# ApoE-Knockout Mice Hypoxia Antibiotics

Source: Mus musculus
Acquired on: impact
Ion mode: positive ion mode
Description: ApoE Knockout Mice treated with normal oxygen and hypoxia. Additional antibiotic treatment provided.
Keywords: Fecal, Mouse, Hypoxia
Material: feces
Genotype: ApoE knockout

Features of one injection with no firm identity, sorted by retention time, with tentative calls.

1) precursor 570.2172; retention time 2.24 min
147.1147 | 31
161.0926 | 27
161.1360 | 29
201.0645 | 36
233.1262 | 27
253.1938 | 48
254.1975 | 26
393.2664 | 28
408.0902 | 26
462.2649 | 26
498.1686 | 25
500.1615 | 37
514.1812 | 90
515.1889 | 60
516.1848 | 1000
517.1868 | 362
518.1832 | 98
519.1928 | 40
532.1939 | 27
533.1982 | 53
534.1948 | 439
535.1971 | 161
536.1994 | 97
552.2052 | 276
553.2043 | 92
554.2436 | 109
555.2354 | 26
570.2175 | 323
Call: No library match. Formula: undetermined. Mass differences fit H2O to 552.2052, 2 H2O to 534.1948, 3 H2O to 516.1848.

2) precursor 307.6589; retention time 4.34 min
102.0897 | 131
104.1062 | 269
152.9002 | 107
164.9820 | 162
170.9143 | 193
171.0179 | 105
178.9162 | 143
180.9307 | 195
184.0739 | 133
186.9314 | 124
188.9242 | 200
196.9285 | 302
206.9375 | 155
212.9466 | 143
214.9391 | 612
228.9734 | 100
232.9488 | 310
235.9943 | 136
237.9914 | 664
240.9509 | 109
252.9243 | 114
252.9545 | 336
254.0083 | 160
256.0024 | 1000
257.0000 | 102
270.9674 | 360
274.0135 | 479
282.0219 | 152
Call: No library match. Formula: undetermined. By mass alone: 104.1062 C5H14NO+.

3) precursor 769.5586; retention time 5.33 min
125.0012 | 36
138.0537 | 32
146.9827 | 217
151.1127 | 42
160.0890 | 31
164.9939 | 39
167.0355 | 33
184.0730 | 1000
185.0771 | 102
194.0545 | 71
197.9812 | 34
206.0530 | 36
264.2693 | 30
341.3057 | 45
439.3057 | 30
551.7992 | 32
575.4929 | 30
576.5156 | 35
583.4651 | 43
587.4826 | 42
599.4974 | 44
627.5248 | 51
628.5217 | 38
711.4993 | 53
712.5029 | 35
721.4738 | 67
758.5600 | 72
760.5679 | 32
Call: Best ion formula, uncertain: C43H79NO8P+.

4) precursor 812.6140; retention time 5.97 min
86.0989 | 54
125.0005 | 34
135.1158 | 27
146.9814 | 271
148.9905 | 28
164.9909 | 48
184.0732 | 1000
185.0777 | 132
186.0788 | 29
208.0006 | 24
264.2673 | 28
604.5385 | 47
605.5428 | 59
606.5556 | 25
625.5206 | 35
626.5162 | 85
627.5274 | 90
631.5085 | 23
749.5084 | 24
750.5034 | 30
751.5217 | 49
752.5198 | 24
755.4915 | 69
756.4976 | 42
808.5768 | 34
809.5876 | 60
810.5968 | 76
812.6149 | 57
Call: Probably PC 38:3, C46H86NO8P, as [M+H]+. This scan alone may not settle the call. (p = 0.71).
Assigned peaks: 184.0732 C5H15NO4P+; 604.5385 C35H75NO4P+; 812.6149 C46H87NO8P+ precursor

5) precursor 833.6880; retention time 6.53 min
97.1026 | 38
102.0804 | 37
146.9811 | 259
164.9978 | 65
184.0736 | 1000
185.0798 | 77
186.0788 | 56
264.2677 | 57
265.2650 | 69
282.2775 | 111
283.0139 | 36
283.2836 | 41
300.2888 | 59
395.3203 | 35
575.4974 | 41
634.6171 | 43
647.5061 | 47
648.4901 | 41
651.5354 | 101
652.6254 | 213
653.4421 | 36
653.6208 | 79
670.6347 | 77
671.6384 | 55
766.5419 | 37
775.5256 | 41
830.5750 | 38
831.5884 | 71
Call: A weak lead: SM 45:4;O2, C50H95N2O6P, [M+H-H2O]+. (p = 0.56).
Assigned peaks: 184.0736 C5H15NO4P+; 264.2677 C18H34N+; 282.2775 C18H36NO+; 300.2888 C18H38NO2+; 651.5354 C39H74NO4P+•

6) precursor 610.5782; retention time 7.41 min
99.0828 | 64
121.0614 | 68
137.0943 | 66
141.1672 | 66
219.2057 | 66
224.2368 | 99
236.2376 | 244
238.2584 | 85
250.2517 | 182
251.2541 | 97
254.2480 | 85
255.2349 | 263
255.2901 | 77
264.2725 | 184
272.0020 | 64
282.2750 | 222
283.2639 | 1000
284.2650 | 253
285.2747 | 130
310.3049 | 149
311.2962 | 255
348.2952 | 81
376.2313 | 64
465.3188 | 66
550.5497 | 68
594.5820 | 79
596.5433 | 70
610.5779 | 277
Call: Best ion formula, uncertain: C38H76NO4+.
